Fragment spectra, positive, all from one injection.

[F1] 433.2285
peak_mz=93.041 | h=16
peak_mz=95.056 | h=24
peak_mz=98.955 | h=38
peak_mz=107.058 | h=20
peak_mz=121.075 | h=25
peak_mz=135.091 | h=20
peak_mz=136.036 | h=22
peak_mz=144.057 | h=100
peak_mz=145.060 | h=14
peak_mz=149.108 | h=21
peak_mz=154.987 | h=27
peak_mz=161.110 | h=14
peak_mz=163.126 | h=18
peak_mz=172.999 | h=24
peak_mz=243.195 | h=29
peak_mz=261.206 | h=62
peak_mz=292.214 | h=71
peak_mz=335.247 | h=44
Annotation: Low-mass fragments fit 135.091 C8H11N2+. Retention time: 255 s.

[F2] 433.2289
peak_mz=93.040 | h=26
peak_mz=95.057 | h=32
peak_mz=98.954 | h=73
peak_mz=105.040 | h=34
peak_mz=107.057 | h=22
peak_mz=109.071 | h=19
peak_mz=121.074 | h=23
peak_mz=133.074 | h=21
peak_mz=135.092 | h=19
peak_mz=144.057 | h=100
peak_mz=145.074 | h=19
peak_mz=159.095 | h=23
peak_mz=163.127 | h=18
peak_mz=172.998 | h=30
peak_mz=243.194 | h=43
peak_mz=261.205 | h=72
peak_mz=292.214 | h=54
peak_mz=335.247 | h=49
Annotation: Low-mass fragments fit 135.092 C8H11N2+. Retention time: 256 s.

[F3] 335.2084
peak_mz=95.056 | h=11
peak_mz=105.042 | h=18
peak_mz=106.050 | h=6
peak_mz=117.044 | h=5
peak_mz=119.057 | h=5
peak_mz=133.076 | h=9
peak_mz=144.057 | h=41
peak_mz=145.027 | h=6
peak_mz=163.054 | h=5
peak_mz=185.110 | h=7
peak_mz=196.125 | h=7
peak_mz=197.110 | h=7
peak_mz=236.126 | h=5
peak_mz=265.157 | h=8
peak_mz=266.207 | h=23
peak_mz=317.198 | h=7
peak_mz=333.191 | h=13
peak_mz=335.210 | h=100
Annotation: Precursor loses H2O to 317.198. Low-mass fragments fit 133.076 C8H9N2+, 106.050 C3H8NO3+. Retention time: 263 s.

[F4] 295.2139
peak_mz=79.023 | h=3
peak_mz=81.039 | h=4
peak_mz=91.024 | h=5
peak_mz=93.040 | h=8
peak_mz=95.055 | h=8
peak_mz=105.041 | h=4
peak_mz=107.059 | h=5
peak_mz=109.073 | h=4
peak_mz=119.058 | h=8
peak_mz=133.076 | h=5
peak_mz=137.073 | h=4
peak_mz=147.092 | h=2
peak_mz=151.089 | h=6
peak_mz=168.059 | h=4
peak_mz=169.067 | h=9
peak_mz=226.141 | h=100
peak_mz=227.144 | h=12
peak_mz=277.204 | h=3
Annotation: Formula candidates: C15H27N4O2+ (score 0.41, explains 34%). Retention time: 263 s.

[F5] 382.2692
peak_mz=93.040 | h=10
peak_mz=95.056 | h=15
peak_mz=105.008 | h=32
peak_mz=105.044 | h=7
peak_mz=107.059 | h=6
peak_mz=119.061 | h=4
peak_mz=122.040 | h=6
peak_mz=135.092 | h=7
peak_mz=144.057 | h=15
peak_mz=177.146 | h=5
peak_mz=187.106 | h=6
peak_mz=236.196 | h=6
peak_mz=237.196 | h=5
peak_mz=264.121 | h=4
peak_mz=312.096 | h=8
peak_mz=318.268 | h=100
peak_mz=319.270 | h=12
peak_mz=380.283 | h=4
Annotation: Low-mass fragments fit 135.092 C8H11N2+, 105.044 C6H5N2+. Retention time: 270 s.

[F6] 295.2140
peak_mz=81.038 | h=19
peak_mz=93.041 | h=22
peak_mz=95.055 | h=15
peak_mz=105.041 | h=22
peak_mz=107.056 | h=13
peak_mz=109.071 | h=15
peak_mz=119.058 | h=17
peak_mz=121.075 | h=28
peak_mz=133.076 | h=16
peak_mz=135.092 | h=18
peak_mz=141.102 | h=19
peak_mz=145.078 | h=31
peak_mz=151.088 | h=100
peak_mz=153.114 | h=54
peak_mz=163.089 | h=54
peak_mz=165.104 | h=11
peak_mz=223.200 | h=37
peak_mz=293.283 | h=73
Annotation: Low-mass fragments fit 141.102 C7H13N2O+, 135.092 C8H11N2+, 133.076 C8H9N2+. Retention time: 272 s.

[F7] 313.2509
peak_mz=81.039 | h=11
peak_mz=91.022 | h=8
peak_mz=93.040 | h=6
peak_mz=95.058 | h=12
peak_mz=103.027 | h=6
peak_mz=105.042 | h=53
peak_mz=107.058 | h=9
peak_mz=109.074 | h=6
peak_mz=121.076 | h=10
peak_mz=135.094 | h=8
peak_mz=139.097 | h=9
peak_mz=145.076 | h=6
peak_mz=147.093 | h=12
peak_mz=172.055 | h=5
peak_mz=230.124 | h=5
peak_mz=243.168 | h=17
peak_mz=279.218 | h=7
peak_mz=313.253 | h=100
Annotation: Unknown. Retention time: 272 s.

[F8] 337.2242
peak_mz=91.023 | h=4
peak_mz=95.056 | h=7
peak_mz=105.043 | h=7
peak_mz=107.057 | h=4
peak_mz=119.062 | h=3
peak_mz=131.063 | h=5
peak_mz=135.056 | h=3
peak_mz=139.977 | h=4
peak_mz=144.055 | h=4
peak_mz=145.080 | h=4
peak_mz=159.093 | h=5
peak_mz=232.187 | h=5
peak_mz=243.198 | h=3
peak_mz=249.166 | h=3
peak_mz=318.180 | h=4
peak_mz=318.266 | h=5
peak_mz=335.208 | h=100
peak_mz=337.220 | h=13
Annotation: Formula candidates: C17H29N4O3+ (score 0.12, explains 39%). Retention time: 278 s.

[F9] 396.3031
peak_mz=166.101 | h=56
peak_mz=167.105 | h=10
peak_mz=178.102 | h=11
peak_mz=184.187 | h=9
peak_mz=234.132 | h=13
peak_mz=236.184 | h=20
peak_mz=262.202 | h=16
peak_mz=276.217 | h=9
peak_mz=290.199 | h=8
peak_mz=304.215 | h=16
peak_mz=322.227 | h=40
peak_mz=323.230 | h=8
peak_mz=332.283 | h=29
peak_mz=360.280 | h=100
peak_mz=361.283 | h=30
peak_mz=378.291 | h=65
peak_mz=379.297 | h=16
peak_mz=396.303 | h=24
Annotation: Precursor loses H2O to 378.291, 2 H2O to 360.280. Retention time: 283 s.

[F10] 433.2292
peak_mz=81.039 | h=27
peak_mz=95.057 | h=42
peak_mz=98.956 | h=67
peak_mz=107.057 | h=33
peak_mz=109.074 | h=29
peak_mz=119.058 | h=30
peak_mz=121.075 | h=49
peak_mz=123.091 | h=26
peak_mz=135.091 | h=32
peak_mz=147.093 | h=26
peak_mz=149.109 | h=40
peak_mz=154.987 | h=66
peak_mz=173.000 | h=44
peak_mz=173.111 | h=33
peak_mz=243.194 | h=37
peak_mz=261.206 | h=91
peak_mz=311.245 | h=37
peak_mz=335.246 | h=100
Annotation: Low-mass fragments fit 135.091 C8H11N2+, 123.091 C7H11N2+. Retention time: 291 s.

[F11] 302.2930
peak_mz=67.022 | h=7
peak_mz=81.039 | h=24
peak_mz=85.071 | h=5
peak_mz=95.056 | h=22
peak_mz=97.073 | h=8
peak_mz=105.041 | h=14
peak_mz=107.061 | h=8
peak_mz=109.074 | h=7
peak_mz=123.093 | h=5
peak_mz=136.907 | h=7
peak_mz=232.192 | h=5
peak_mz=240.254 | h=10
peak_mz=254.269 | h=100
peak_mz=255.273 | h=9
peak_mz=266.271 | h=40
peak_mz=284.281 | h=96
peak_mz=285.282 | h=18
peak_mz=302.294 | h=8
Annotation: Precursor loses H2O to 284.281, 2 H2O to 266.271. Retention time: 294 s.

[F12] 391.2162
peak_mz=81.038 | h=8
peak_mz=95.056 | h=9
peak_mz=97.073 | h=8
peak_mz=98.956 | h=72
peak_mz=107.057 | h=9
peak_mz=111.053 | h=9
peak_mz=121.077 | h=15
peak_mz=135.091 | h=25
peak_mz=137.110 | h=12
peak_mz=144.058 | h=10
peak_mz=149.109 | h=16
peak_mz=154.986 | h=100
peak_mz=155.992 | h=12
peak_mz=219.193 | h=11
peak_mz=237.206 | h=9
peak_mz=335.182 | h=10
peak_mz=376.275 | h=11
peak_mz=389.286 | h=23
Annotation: Low-mass fragments fit 135.091 C8H11N2+. Retention time: 295 s.

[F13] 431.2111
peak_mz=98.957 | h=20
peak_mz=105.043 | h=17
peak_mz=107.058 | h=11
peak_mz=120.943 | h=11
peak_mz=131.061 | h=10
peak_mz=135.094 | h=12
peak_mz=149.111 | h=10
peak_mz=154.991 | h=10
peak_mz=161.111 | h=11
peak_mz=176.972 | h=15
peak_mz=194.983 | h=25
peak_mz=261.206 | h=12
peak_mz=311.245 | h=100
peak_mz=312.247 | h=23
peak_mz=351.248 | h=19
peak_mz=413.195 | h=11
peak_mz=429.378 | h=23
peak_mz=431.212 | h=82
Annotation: Low-mass fragments fit 131.061 C8H7N2+. Retention time: 296 s.

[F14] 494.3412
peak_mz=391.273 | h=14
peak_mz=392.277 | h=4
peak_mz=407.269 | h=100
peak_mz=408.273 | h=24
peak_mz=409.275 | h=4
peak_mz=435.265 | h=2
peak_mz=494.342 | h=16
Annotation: Formula candidates: C28H49NO4P+ (score 0.47, explains 81%). Retention time: 297 s.

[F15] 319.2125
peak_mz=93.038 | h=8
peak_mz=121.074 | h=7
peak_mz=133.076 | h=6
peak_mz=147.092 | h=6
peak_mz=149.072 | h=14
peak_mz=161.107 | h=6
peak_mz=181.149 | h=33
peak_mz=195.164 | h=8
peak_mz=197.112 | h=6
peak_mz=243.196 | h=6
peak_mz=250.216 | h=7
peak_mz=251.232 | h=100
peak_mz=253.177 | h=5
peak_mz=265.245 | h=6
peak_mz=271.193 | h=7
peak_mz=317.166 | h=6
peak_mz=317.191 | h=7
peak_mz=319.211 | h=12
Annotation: Low-mass fragments fit 161.107 C10H13N2+, 147.092 C9H11N2+, 133.076 C8H9N2+. Retention time: 298 s.

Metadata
Organism or sample type: Xerocomellus mendocinensis
MS platform: impact HD
Study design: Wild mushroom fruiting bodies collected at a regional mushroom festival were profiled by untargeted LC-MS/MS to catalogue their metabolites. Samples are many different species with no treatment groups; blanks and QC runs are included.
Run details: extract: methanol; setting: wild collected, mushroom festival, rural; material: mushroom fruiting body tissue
Project: Mount Pisgah Mushrooms 2019 Samples
